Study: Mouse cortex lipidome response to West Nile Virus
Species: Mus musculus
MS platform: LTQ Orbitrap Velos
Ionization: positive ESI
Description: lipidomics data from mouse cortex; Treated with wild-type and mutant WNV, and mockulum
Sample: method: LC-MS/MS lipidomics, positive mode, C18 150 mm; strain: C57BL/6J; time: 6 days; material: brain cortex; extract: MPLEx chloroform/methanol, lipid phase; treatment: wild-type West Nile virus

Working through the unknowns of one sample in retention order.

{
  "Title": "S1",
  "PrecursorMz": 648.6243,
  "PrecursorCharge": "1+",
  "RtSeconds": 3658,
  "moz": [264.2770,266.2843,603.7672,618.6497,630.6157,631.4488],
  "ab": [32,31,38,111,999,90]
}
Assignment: C42H82NO3+; most likely C42H81NO3 as [M+H]+. No structure assigned. Likely class: Sphingolipids. Estimated probability 0.82.
Peak formulas, by exact mass: 630.6157 = C42H80NO2+ (H2O lost)

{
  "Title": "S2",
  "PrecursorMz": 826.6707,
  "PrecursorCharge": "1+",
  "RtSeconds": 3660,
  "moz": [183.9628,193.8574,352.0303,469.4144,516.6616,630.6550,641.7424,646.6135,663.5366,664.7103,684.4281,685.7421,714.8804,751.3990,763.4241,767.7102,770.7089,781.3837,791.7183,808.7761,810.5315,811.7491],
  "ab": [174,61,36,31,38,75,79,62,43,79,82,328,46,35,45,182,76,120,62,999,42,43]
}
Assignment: Best ion formula, uncertain: C48H92NO9+. This scan alone may not settle the call.

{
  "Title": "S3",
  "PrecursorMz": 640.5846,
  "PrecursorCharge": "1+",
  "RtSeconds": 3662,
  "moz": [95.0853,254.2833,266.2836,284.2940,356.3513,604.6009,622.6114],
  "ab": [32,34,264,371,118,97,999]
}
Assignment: Composition C39H78NO5+; not identified further. Some main peaks are unassigned, so the spectrum may be mixed.

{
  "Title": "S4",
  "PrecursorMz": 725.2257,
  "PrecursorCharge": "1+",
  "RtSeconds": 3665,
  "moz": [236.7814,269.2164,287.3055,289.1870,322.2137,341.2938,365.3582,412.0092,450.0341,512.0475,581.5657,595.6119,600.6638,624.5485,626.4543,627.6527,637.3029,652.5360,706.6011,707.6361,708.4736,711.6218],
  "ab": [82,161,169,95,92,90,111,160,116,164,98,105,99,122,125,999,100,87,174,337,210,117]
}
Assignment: Best ion formula, uncertain: C33H41O18+. This scan alone may not settle the call. Some main peaks are unassigned, so the spectrum may be mixed.

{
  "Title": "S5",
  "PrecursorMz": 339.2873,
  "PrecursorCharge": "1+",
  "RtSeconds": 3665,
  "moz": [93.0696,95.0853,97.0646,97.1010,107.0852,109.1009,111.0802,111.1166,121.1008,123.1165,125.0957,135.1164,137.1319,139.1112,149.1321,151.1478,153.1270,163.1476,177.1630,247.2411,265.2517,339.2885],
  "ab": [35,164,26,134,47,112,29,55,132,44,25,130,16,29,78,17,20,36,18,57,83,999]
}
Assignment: C21H39O3+; most likely C21H40O4 as [M+H-H2O]+. No structure assigned. Estimated probability 0.84.
Peak formulas, by exact mass: 339.2885 = C21H39O3+ precursor; 265.2517 = C18H33O+ (C3H6O2 lost); 247.2411 = C18H31+ (C3H8O3 lost); 177.1630 = C13H21+; 163.1476 = C12H19+; 153.1270 = C10H17O+; 151.1478 = C11H19+; 149.1321 = C11H17+; 139.1112 = C9H15O+; 137.1319 = C10H17+; 135.1164 = C10H15+; 125.0957 = C8H13O+; 123.1165 = C9H15+; 121.1008 = C9H13+; 111.1166 = C8H15+; 111.0802 = C7H11O+; 109.1009 = C8H13+; 107.0852 = C8H11+; 97.1010 = C7H13+; 97.0646 = C6H9O+; 95.0853 = C7H11+; 93.0696 = C7H9+

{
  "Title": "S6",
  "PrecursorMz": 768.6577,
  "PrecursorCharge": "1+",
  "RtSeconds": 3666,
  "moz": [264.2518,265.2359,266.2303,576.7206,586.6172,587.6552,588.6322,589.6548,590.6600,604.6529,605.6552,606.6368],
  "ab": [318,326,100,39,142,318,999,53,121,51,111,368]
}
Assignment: Best ion formula, uncertain: C46H88NO7+. What was isolated is the M+2 isotope of that ion.

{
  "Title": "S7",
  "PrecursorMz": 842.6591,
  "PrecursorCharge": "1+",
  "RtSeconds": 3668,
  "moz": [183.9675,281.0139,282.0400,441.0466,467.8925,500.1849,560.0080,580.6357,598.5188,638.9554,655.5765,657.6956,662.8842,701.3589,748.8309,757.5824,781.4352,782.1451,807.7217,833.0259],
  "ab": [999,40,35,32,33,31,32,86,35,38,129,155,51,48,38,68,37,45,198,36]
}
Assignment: Composition C48H93NO8P+; not identified further. This scan alone may not settle the call.

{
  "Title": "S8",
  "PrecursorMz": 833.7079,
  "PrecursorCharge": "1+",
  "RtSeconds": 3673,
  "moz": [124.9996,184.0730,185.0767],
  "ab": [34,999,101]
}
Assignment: C47H98N2O7P+; most likely C47H97N2O7P as [M+H]+. No structure assigned. Estimated probability 0.89.
Peak formulas, by exact mass: 184.0730 = C5H15NO4P+
